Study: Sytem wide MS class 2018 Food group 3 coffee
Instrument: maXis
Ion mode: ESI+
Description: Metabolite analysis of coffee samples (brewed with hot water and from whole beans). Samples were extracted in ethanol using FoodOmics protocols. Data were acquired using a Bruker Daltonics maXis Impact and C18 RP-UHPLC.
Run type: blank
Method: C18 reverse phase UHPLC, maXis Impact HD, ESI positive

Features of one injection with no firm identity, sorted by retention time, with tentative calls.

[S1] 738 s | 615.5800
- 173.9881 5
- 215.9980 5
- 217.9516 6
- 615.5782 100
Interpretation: Reads as inorganic or metal-containing ion. A better scan would help confirm this.

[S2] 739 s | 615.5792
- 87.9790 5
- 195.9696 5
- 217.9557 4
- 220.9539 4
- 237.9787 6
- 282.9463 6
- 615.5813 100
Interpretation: Reads as inorganic or metal-containing ion. A better scan would help confirm this.

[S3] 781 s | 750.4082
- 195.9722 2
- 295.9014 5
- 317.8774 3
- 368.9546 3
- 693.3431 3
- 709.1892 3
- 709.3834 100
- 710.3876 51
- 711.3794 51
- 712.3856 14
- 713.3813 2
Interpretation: Tentative formulas, best first: C39H60NO13+ (score 0.13, explains 68%). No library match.

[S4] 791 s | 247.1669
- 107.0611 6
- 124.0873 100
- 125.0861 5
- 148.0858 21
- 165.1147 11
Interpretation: Ion formula probably C12H19N6+.
Peaks: 165.1147 C8H13N4+ (loss of C4H6N2); 124.0873 C6H10N3+ (loss of C6H9N3); 107.0611 C6H7N2+ (loss of C6H12N4)

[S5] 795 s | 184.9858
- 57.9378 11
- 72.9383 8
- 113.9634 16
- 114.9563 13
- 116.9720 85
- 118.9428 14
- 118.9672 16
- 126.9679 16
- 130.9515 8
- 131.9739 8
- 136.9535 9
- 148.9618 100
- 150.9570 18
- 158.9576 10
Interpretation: Reads as inorganic or metal-containing ion.

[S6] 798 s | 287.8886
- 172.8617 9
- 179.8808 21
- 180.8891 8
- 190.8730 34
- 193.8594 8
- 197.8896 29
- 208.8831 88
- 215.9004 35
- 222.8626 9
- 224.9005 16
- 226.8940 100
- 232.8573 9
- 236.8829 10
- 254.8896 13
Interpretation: Reads as inorganic or metal-containing ion.

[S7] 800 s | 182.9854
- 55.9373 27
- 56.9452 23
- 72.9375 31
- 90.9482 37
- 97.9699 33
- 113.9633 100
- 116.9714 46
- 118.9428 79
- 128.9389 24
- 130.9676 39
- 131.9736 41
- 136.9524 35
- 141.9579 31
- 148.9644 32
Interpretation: Reads as inorganic or metal-containing ion.
